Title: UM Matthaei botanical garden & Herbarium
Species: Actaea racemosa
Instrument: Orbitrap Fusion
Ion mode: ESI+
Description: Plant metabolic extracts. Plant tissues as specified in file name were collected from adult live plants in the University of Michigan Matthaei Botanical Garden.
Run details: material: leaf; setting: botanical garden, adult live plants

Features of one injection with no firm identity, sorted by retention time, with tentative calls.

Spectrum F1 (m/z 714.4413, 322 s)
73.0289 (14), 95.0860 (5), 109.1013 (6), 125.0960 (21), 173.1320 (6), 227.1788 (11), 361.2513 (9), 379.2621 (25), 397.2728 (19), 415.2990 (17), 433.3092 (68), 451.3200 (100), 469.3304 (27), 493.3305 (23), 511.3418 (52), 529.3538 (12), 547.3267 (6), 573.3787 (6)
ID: Low-mass fragments fit 173.1320 C13H17+, 109.1013 C8H13+, 95.0860 C7H11+, 73.0289 C3H5O2+.

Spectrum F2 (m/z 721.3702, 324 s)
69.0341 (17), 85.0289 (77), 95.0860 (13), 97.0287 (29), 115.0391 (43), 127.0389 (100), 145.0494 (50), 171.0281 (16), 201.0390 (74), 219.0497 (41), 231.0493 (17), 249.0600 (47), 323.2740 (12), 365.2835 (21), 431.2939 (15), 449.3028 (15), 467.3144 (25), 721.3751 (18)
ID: Tentative formulas, best first: C38H58O11P+ (100% of fragment height). Low-mass fragments fit 115.0391 C5H7O3+, 97.0287 C5H5O2+, 95.0860 C7H11+, 85.0289 C4H5O2+, 69.0341 C4H5O+.

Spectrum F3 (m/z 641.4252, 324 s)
73.0289 (28, C3H5O2+), 95.0859 (18, C7H11+), 107.0855 (15, C8H11+), 109.1013 (31, C8H13+), 143.1063 (13, C8H15O2+), 147.1167 (13, C11H15+), 161.1320 (19, C12H17+), 187.1480 (23, C14H19+), 241.1950 (18, C18H25+), 269.2255 (54, C20H29+), 287.2358 (29, C20H31O+), 295.2415 (87, C22H31+), 311.2364 (14, C22H31O+), 313.2518 (100, C22H33O+), 351.2669 (27, C25H35O+), 419.3311 (14), 437.3418 (27), 455.3507 (17)
ID: Best ion formula, uncertain: C35H61O10+.

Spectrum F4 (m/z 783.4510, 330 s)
73.0290 (16, C3H5O2+), 95.0856 (14, C7H11+), 115.0390 (10, C5H7O3+), 145.1010 (8, C11H13+), 187.1479 (16, C14H19+), 201.1632 (8, C15H21+), 255.2100 (47, C19H27+), 273.2204 (24, C19H29O+), 339.2673 (11, C24H35O+), 381.2780 (100, C26H37O2+), 395.2928 (21, C27H39O2+), 399.2881 (41, C26H39O3+), 413.3023 (11), 435.3254 (9, C30H43O2+), 453.3345 (10, C30H45O3+), 531.3325 (20, C31H47O7+), 603.3906 (9, C35H55O8+), 621.3997 (28, C35H57O9+)
ID: Best ion formula, uncertain: C41H67O14+.

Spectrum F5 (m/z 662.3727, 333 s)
85.0288 (13, C4H5O2+), 95.0858 (6, C7H11+), 109.1013 (7, C8H13+), 145.0493 (13, C6H9O4+), 145.1009 (7, C11H13+), 159.1166 (9, C12H15+), 163.0598 (6, C6H11O5+), 173.1323 (7, C13H17+), 177.1271 (6, C12H17O+), 199.1478 (8, C15H19+), 201.1633 (6, C15H21+), 211.1478 (9, C16H19+), 217.1583 (6, C15H21O+), 227.1787 (7, C17H23+), 257.2259 (10, C19H29+), 267.2102 (54, C20H27+), 285.2207 (100, C20H29O+), 303.2312 (27, C20H31O2+)
ID: Likely formula C32H52O13 ([M+NH4]+, ion C32H56NO13+).

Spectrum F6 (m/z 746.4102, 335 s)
58.0658 (18, C3H8N+), 83.0496 (11, C5H7O+), 85.0288 (3, C4H5O2+), 87.0079 (2, C3H3O3+), 95.0857 (2, C7H11+), 97.0288 (5, C5H5O2+), 100.0759 (14, C5H10NO+), 115.0390 (9, C5H7O3+), 157.0496 (2, C7H9O4+), 201.0390 (23, C8H9O6+), 219.0495 (7, C8H11O7+), 257.1892 (2), 433.3094 (2, C30H41O2+), 451.3208 (2, C30H43O3+), 643.3837 (12, C37H55O9+), 687.3722 (42, C38H55O11+ (loss of C2H5NO)), 702.4176 (13), 746.4093 (100, C40H60NO12+ (precursor))
ID: Best ion formula, uncertain: C40H60NO12+. Another ion of the same compound would help confirm this.

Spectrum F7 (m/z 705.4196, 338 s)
69.0342 (22, C4H5O+), 85.0288 (61, C4H5O2+), 97.0287 (44, C5H5O2+), 115.0391 (62, C5H7O3+), 127.0389 (100, C6H7O3+), 127.1116 (18, C8H15O+), 145.0492 (57, C6H9O4+), 201.0390 (93, C8H9O6+), 219.0497 (53, C8H11O7+), 231.0494 (19, C9H11O7+), 249.0598 (29, C9H13O8+), 253.1945 (16, C19H25+), 379.2617 (26, C26H35O2+), 421.3464 (36, C30H45O+), 433.3099 (22, C30H41O2+), 439.3573 (33, C30H47O2+), 451.3191 (35, C30H43O3+), 469.3288 (20)
ID: Best ion formula, uncertain: C39H61O11+.

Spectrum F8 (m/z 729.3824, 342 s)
85.0288 (32, C4H5O2+), 87.0080 (10, C3H3O3+), 95.0857 (9, C7H11+), 97.0287 (34, C5H5O2+), 107.0854 (10, C8H11+), 109.1013 (11, C8H13+), 115.0391 (58, C5H7O3+), 171.0283 (8, C7H7O5+), 201.0390 (100, C8H9O6+), 219.0494 (62, C8H11O7+), 415.2993 (33, C30H39O+), 433.3092 (57, C30H41O2+), 451.3195 (30, C30H43O3+), 475.3200 (8, C32H43O3+), 493.3302 (18, C32H45O4+), 511.3367 (8), 669.3588 (11), 729.3823 (18, C40H57O12+ (precursor))
ID: Best ion formula, uncertain: C40H57O12+. Another ion of the same compound would help confirm this.

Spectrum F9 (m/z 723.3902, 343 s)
69.0340 (8, C4H5O+), 85.0288 (16, C4H5O2+), 87.0080 (13, C3H3O3+), 95.0857 (6, C7H11+), 97.0287 (39, C5H5O2+), 105.0184 (11, C3H5O4+), 113.0599 (6, C6H9O2+), 115.0390 (63, C5H7O3+), 171.1012 (6, C9H15O3+), 201.0390 (100, C8H9O6+), 219.0495 (43, C8H11O7+), 239.1785 (7, C18H23+), 379.2623 (16, C26H35O2+), 397.2731 (16, C26H37O3+), 433.3090 (10, C30H41O2+), 451.3189 (17, C30H43O3+), 469.3304 (14, C30H45O4+), 487.3406 (6, C30H47O5+)
ID: Likely formula C38H58O13 ([M+H]+, ion C38H59O13+).

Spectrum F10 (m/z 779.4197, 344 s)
69.0340 (17, C4H5O+), 85.0289 (27, C4H5O2+), 95.0857 (12, C7H11+), 97.0287 (16, C5H5O2+), 99.0444 (14, C5H7O2+), 113.0597 (10, C6H9O2+), 127.0389 (100, C6H7O3+), 139.0750 (31, C8H11O2+), 145.0493 (49, C6H9O4+), 149.0961 (18, C10H13O+), 231.0493 (13, C9H11O7+), 239.1790 (10, C18H23+), 337.2522 (17, C24H33O+), 381.2773 (15, C26H37O2+), 435.3253 (25, C30H43O2+), 453.3352 (10, C30H45O3+), 467.3138 (10, C30H43O4+), 617.3676 (11, C35H53O9+)
ID: Best ion formula, uncertain: C41H63O14+.

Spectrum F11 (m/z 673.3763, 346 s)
85.0289 (2, C4H5O2+), 87.0081 (2, C3H3O3+), 95.0855 (3, C7H11+), 97.0286 (4, C5H5O2+), 109.1013 (3, C8H13+), 115.0391 (6, C5H7O3+), 127.1117 (2, C8H15O+), 165.0905 (6, C10H13O2+), 187.1476 (2, C14H19+), 201.0387 (13, C8H9O6+), 219.0492 (5, C8H11O7+), 285.0947 (4, C11H18NaO7+), 347.0942 (41, C12H20NaO10+), 349.2701 (2, C20H38NaO3+), 437.3403 (4, C30H45O2+), 451.3195 (2, C30H43O3+), 611.3791 (3, C31H56NaO10+ (loss of CH2O3)), 673.3773 (100, C32H58NaO13+ (precursor))
ID: Best ion formula, uncertain: C32H58NaO13+.

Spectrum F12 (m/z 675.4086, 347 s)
85.0288 (16, C4H5O2+), 87.0080 (7, C3H3O3+), 95.0858 (5, C7H11+), 97.0287 (23, C5H5O2+), 105.0183 (6, C3H5O4+), 109.1014 (9, C8H13+), 115.0391 (42, C5H7O3+), 125.0963 (9, C8H13O+), 143.1064 (22, C8H15O2+), 173.1324 (5, C13H17+), 187.1481 (7, C14H19+), 201.0390 (100, C8H9O6+), 201.1637 (7, C15H21+), 219.0494 (60, C8H11O7+), 297.2570 (44, C22H33+), 315.2671 (9, C22H35O+), 347.0952 (14), 439.3570 (6, C30H47O2+)
ID: Best ion formula, uncertain: C38H59O10+. This scan alone may not settle the call.

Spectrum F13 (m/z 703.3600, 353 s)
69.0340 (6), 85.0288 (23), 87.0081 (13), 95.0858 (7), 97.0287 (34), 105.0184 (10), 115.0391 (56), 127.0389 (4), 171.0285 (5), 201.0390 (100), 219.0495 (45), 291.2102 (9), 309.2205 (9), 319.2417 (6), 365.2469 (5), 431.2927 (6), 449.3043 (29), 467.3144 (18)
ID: Tentative formulas, best first: C38H56O10P+ (100% of fragment height). Low-mass fragments fit 115.0391 C5H7O3+, 105.0184 C3H5O4+, 97.0287 C5H5O2+, 95.0858 C7H11+, 87.0081 C3H3O3+, 85.0288 C4H5O2+, 69.0340 C4H5O+.

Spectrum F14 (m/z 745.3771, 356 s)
85.0288 (22, C4H5O2+), 87.0080 (12, C3H3O3+), 95.0859 (8, C7H11+), 97.0287 (32, C5H5O2+), 105.0185 (8, C3H5O4+), 107.0857 (8, C8H11+), 115.0391 (50, C5H7O3+), 171.0283 (8, C7H7O5+), 201.0390 (100, C8H9O6+), 219.0493 (42, C8H11O7+), 431.2936 (13), 449.3035 (15), 467.3138 (9), 509.3256 (13), 685.3576 (36, C36H54NaO11+ (loss of C2H4O2)), 701.3837 (11), 727.3663 (8, C38H56NaO12+ (loss of H2O)), 745.3763 (59, C38H58NaO13+ (precursor))
ID: Likely formula C38H58O13 ([M+Na]+, ion C38H58NaO13+). Class: Steroids and steroid derivatives. Another ion of the same compound would help confirm this.

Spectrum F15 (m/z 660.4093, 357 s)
58.0658 (15, C3H8N+), 73.0290 (7, C3H5O2+), 100.0759 (19, C5H10NO+), 128.0706 (6, C6H10NO2+), 149.0958 (21, C10H13O+), 251.1792 (8, C19H23+), 377.2459 (10, C26H33O2+), 379.2633 (5, C26H35O2+), 395.2571 (8, C26H35O3+), 433.3097 (7, C30H41O2+), 451.3187 (8), 492.3472 (6, C32H46NO3+), 503.2968 (8), 583.3636 (10, C35H51O7+ (loss of C2H7NO2)), 600.3907 (6, C35H54NO7+ (loss of C2H4O2)), 601.3719 (28, C35H53O8+ (loss of C2H5NO)), 642.3995 (24, C37H56NO8+ (loss of H2O)), 660.4091 (100, C37H58NO9+ (precursor))
ID: Best ion formula, uncertain: C37H58NO9+.
